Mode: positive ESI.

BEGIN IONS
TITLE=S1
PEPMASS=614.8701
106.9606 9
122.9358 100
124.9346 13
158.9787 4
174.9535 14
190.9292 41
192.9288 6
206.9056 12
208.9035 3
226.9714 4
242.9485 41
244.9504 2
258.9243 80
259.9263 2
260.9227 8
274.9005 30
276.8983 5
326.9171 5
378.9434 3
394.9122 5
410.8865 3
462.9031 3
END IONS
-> Likely inorganic or metal-containing ion. Estimated probability 0.80. It comes off at 76 s.

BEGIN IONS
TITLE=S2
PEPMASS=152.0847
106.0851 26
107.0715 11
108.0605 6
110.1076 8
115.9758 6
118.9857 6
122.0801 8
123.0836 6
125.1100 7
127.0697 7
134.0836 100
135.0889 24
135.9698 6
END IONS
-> No confident match or formula. It comes off at 138 s.

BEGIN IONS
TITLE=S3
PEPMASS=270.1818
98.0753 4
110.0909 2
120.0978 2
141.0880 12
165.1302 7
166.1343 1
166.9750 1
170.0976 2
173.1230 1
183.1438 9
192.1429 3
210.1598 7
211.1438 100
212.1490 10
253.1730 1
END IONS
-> Tentative formulas, best first: C13H24N3O3+ 0.17. It comes off at 163 s.

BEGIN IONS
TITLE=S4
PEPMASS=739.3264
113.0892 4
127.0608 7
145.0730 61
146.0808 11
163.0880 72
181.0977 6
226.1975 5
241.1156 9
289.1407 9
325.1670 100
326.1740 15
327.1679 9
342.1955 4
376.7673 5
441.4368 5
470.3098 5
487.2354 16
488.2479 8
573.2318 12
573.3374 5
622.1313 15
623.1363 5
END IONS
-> By mass alone: 146.0808 C6H12NO3+. It comes off at 206 s.

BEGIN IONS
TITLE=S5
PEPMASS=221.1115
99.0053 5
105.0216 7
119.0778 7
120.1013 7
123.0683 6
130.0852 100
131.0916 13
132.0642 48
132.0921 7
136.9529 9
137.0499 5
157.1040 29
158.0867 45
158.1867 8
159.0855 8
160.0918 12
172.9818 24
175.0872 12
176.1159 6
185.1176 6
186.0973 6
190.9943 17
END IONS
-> By mass alone: 132.0642 C5H10NO3+, 120.1013 C5H14NO2+. It comes off at 284 s.

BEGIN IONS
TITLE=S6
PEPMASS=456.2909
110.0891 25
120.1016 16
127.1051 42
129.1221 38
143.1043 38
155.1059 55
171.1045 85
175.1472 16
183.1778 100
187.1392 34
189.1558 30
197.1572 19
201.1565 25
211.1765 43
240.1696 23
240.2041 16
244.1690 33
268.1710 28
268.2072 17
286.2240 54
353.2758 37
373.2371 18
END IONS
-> By mass alone: 120.1016 C5H14NO2+. It comes off at 500 s.

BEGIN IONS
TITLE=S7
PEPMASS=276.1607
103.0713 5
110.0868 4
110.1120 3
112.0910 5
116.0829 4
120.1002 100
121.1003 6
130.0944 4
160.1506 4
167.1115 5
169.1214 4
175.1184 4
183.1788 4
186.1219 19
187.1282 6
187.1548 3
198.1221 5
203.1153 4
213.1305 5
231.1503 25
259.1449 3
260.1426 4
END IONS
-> By mass alone: 120.1002 C5H14NO2+. Tentative formulas, best first: C16H22NO3+ 0.37. It comes off at 520 s.

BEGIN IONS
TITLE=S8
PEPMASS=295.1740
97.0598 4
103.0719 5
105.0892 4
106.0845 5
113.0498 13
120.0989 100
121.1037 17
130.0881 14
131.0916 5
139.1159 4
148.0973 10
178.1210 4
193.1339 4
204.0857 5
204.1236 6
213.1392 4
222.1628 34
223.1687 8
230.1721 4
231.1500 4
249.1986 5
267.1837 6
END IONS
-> By mass alone: 130.0881 C6H12NO2+, 106.0845 C4H12NO2+. It comes off at 584 s.

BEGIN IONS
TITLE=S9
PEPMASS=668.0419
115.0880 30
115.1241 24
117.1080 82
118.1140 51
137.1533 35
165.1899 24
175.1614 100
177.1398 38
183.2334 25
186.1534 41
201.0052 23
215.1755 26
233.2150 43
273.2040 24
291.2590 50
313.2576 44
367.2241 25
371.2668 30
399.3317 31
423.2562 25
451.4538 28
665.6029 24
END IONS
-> By mass alone: 115.1241 C6H15N2+, 115.0880 C5H11N2O+. It comes off at 782 s.

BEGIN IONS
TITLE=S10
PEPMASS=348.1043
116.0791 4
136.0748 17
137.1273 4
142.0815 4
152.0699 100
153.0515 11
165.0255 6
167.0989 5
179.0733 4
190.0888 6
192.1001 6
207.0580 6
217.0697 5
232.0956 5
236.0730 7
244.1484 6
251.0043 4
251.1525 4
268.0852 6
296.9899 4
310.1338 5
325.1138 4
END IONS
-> Tentative formulas, best first: C14H23NO5PS+ 0.16. It comes off at 1100 s.

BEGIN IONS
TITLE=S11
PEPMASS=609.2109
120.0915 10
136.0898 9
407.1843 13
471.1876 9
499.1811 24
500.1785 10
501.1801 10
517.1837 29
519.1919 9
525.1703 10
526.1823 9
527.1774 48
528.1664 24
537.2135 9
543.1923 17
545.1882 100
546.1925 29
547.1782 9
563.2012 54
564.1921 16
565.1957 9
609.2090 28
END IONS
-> Losses from the precursor: CH3NO to 564.1921, CH2O2 to 563.2012. It comes off at 1101 s.

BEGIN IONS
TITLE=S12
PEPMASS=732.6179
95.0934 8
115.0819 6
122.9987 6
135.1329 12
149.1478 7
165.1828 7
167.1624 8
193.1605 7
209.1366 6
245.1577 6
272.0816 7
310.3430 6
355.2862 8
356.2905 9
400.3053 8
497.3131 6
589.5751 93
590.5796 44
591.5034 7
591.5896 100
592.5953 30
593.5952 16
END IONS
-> Tentative formulas, best first: C45H82NO6+ 0.16. It comes off at 1140 s.

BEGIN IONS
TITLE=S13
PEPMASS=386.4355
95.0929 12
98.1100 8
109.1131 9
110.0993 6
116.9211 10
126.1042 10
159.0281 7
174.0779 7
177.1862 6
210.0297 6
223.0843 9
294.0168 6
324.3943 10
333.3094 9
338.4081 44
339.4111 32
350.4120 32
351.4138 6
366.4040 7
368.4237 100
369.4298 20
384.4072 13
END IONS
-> Losses from the precursor: H2O to 368.4237, 2 H2O to 350.4120. It comes off at 1146 s.

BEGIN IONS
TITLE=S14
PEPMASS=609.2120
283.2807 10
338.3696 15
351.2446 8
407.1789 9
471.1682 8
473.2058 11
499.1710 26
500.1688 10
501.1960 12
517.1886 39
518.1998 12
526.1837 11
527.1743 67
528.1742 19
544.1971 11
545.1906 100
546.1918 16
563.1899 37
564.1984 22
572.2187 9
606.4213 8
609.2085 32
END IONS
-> Losses from the precursor: CH2O2 + H2O to 545.1906. Tentative formulas, best first: C22H38N2NaO16+ 0.13. It comes off at 1178 s.

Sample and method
Organism listed for the study: Colostethus panamansis
MS platform: maXis
Setting: ventral skin
Medium: R2A broth
Extract: ethyl acetate
Title: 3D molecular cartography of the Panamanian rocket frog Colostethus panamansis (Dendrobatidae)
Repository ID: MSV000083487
